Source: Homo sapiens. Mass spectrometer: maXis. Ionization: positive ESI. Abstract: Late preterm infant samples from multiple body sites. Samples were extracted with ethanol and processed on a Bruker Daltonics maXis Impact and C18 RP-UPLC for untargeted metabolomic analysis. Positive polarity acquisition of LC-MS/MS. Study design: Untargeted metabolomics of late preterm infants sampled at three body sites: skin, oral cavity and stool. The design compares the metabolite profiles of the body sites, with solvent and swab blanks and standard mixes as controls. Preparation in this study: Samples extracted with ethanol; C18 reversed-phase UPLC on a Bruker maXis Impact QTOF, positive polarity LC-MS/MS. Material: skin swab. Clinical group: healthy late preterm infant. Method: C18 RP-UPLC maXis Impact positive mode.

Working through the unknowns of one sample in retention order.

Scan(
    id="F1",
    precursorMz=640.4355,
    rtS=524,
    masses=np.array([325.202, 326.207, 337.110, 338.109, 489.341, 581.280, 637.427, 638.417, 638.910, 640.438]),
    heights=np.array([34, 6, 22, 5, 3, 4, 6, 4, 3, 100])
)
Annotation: Candidate ion formulas, none certain: C35H63NO7P+ 0.29; C42H58NO4+ 0.10.

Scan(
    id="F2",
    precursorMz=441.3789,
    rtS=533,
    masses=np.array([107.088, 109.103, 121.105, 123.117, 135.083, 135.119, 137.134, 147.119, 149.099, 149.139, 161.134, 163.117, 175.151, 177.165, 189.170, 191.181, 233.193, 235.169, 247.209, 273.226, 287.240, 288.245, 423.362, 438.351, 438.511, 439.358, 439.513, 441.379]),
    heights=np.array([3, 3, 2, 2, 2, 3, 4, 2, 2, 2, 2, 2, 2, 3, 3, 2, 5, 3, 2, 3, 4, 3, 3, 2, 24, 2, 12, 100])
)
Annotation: Best ion formula, uncertain: C30H49O2+. A better scan would help confirm this.

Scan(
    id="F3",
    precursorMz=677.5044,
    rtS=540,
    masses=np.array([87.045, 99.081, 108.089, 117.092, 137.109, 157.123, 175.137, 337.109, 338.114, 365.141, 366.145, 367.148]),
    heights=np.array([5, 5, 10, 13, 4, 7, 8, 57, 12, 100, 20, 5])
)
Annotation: Best ion formula, uncertain: C37H70N2NaO7+. A better scan would help confirm this.

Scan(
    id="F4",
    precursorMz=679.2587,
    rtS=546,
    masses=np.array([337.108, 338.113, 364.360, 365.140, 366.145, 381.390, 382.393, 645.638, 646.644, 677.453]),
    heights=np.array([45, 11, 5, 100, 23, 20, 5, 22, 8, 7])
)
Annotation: Candidate ion formulas, none certain: C33H43O15+ 0.30.

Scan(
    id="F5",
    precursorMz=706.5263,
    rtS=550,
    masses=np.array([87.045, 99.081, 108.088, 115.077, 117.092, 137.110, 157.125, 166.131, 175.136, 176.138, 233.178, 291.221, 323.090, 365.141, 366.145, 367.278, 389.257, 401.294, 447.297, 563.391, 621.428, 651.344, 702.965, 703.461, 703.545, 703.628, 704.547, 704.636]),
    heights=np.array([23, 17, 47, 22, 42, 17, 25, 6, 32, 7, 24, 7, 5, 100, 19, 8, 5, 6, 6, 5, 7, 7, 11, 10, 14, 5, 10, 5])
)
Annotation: Best ion formula, uncertain: C41H73NO6P+. This ion alone may not settle the call.

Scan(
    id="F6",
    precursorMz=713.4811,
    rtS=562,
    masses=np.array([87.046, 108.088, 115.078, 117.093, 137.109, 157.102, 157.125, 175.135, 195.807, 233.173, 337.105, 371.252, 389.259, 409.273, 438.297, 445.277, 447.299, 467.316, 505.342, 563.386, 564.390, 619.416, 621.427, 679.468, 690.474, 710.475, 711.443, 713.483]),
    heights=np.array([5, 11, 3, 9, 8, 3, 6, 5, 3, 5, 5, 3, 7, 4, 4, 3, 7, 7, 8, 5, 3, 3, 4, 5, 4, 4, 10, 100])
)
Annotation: Fragments with one fitting formula: 137.109 C8H13N2+, 117.093 C6H13O2+, 87.046 C4H7O2+.

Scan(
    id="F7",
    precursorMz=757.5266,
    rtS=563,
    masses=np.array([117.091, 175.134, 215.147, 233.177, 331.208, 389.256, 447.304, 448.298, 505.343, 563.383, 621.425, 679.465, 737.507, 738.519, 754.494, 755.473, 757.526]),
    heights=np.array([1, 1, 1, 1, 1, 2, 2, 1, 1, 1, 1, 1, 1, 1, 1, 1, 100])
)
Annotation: Best ion formula, uncertain: C42H75N2NaO6P+. This ion alone may not settle the call. (p = 0.86).
Fragment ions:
757.526 = C42H75N2NaO6P+ (precursor)
117.091 = C6H13O2+

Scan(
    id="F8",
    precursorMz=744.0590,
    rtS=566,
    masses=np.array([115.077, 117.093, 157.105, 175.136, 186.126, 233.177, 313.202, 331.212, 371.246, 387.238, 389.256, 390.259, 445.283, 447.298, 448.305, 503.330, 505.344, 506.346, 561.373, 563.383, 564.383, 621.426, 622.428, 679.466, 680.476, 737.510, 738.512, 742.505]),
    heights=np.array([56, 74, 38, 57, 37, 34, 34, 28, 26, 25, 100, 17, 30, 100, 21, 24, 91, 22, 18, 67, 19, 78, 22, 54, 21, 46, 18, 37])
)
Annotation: Fragments with one fitting formula: 117.093 C6H13O2+.

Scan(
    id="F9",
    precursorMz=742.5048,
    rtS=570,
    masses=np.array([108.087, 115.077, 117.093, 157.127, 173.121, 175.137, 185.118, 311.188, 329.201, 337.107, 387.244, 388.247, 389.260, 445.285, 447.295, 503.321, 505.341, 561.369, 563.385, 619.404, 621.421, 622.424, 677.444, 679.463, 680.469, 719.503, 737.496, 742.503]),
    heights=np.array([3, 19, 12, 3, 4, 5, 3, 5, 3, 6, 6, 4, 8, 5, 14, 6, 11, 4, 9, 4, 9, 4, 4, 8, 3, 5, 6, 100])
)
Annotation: Candidate ion formulas, none certain: C40H73NO9P+ 0.30. Fragments with one fitting formula: 117.093 C6H13O2+.

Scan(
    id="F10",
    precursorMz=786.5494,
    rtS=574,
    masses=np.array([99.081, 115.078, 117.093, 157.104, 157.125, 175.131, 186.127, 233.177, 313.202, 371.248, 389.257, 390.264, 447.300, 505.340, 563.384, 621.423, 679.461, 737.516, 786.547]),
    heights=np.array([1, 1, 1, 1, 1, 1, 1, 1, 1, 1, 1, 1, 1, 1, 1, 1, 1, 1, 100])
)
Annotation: Tentatively the lipid PC O-36:6 (C44H78NO7P, [M+Na]+). This ion alone may not settle the call. (p = 0.62).
Fragment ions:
786.547 = C44H78NNaO7P+ (precursor)
233.177 = C12H25O4+
117.093 = C6H13O2+
99.081 = C6H11O+

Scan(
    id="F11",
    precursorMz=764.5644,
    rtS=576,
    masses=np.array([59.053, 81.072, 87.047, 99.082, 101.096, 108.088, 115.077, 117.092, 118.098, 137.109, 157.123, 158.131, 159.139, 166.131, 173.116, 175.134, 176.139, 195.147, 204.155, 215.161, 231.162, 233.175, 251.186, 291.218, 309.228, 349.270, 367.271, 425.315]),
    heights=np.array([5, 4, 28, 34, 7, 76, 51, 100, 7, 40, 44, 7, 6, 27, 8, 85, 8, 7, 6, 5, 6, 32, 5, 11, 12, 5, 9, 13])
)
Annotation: Best ion formula, uncertain: C44H79NO7P+. A better scan would help confirm this. (p = 0.68).
Fragment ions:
233.175 = C12H25O4+
175.134 = C9H19O3+
173.116 = C9H17O3+
159.139 = C9H19O2+
157.123 = C9H17O2+
117.092 = C6H13O2+
115.077 = C6H11O2+
101.096 = C6H13O+
99.082 = C6H11O+

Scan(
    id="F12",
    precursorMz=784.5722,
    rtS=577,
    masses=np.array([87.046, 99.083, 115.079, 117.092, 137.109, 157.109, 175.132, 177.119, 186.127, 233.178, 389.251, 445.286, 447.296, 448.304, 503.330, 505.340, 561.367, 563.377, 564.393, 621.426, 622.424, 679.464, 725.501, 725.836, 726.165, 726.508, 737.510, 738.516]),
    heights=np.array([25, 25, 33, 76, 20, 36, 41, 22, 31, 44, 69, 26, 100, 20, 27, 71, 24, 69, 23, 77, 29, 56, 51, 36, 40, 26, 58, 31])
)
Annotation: Best ion formula, uncertain: C44H83NO6PS+. A better scan would help confirm this. (p = 0.51).
Fragment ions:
725.501 = C41H74O6PS+ loss of C3H9N
503.330 = C27H52O4PS+
447.296 = C27H43O3S+
186.127 = C13H16N+
175.132 = C9H19O3+
117.092 = C6H13O2+
87.046 = C4H7O2+
Candidates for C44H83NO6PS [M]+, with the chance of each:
arachidonoyl monothiophosphatidylcholine, CCCCCC=CCC=CCC=CCC=CCCCC(=O)SC(COCCCCCCCCCCCCCCCC)COP(=O)(O)OCC[N+](C)(C)C 0.27
other 0.73

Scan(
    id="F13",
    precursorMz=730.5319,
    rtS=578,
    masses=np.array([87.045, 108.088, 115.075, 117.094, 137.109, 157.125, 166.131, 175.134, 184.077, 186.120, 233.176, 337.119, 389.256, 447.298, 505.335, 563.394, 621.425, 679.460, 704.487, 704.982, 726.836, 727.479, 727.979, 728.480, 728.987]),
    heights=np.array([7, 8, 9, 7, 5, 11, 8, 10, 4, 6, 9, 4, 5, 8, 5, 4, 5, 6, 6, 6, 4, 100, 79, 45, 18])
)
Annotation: Fragments with one fitting formula: 137.109 C8H13N2+, 87.045 C4H7O2+.

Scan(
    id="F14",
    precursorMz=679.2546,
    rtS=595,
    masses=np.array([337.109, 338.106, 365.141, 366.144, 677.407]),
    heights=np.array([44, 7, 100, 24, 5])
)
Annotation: Candidate ion formulas, none certain: C40H39O10+ 0.12.

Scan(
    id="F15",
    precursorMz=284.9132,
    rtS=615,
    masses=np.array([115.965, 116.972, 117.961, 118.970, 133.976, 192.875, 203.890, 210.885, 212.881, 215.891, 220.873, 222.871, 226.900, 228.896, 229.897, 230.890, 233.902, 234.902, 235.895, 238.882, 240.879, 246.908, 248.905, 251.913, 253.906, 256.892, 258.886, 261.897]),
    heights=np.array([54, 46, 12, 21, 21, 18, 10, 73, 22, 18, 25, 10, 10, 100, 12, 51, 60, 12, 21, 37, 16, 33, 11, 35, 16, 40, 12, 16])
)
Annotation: Reads as inorganic or metal-containing ion. (p = 0.80)

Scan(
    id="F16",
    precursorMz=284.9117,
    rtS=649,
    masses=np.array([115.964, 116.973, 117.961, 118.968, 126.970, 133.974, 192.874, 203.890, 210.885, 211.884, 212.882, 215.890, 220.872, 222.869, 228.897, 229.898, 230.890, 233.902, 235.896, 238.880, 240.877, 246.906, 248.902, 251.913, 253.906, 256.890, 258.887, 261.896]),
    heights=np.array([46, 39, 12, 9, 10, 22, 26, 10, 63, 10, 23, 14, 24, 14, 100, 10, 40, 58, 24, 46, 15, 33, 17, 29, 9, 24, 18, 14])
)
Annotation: Reads as inorganic or metal-containing ion. (p = 0.80)

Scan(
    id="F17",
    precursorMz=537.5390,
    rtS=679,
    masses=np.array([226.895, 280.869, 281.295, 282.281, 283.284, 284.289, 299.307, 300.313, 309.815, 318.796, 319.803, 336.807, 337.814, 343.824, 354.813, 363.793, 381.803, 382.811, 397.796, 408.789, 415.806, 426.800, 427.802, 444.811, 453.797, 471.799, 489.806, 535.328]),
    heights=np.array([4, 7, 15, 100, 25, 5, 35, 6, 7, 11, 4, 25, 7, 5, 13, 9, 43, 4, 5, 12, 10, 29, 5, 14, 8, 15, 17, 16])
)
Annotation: Tentatively N-[2-(hexadecanoylamino)ethyl]hexadecanamide, CCCCCCCCCCCCCCCC(=O)NCCNC(=O)CCCCCCCCCCCCCCC or a related isomer (C34H68N2O2, [M+H]+). Some main peaks are unassigned, so the spectrum may be mixed.

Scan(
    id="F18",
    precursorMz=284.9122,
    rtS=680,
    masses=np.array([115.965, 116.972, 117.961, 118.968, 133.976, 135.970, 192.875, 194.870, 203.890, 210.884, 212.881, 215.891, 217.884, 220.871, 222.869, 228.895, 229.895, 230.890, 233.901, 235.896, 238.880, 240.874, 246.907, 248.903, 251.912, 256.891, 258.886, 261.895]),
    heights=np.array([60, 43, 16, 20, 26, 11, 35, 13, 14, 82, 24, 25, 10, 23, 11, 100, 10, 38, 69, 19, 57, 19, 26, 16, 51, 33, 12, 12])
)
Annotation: Reads as inorganic or metal-containing ion. (p = 0.80)

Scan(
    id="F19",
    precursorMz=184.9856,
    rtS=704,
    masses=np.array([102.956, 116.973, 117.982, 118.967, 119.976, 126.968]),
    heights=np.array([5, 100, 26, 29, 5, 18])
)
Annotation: Reads as inorganic or metal-containing ion. (p = 0.80)
